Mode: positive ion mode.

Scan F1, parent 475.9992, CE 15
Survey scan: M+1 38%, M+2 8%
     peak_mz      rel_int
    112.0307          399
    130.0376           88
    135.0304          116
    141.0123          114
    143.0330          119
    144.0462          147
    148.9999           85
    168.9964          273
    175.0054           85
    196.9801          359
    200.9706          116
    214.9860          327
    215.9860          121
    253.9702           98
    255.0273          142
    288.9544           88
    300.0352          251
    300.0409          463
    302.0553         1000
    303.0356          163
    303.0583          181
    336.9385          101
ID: No confident match or formula. Retention 6.5 min.

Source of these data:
Mass spectrometer: Waters SYNAPT G2-S
